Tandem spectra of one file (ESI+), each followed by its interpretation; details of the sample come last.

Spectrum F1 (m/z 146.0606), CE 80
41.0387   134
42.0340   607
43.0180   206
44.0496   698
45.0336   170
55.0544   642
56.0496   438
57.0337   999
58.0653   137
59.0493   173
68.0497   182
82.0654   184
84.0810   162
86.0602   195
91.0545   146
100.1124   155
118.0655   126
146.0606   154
Composition C9H8NO+; not identified further.

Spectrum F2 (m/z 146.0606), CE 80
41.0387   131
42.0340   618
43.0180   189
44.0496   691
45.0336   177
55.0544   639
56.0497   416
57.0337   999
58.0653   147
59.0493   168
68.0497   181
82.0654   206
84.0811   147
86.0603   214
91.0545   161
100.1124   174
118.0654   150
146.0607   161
Assigned ions: 57.0337 C3H5O+, 43.0180 C2H3O+, 42.0340 C2H4N+. Composition C9H8NO+; not identified further.

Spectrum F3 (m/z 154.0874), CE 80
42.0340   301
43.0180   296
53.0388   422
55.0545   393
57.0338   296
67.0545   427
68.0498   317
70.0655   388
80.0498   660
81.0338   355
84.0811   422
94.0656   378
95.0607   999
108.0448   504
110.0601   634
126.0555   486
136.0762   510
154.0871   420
Assigned ions: 136.0762 C8H10NO+, 110.0601 C6H8NO+, 108.0448 C6H6NO+, 80.0498 C5H6N+. Composition C8H12NO2+; not identified further.

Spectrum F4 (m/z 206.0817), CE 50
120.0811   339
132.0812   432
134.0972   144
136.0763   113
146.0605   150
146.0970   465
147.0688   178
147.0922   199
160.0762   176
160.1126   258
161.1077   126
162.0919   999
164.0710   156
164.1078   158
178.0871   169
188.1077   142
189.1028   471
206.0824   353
Fragment formulas: 162.0919 C10H12NO+, 160.0762 C10H10NO+, 132.0812 C9H10N+, 120.0811 C8H10N+. Ion C11H12NO3+, likely [M+H]+ of C11H11NO3; structure open.

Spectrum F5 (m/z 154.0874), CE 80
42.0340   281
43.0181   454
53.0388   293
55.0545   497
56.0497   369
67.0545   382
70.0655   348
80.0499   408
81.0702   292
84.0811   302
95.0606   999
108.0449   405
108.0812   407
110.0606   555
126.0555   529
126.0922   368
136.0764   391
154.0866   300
Assigned ions: 126.0555 C6H8NO2+, 110.0606 C6H8NO+, 55.0545 C4H7+, 43.0181 C2H3O+. Composition C8H12NO2+; not identified further.

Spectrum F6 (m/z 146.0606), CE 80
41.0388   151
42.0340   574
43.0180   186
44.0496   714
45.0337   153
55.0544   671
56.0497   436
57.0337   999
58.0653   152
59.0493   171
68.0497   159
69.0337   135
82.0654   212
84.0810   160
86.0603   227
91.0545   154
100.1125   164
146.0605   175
Assigned ions: 91.0545 C7H7+, 69.0337 C4H5O+, 57.0337 C3H5O+, 43.0180 C2H3O+, 42.0340 C2H4N+, 41.0388 C3H5+. Composition C9H8NO+; not identified further.

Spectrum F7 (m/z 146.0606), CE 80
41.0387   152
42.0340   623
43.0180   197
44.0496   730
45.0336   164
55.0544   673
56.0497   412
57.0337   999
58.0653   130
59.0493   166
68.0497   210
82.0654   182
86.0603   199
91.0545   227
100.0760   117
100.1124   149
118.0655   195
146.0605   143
Assigned ions: 91.0545 C7H7+, 57.0337 C3H5O+, 42.0340 C2H4N+. Composition C9H8NO+; not identified further.

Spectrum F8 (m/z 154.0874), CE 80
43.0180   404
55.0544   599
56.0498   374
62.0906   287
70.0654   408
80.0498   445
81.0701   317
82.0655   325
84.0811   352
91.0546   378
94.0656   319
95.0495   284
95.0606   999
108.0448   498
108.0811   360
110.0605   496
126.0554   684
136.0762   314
Peaks explained: 126.0554 C6H8NO2+, 55.0544 C4H7+. Composition C8H12NO2+; not identified further.

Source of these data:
Mass spectrometer: Thermo Orbitrap Exploris 480
Sample: clinical group: healthy control; extract: 50% methanol, C18 solid phase extraction; material: feces; sample source: Fecal sample; chromatography: Reversed phase; CORTECS UPLC T3 (50 x 2.1mm, 1.6um)
Data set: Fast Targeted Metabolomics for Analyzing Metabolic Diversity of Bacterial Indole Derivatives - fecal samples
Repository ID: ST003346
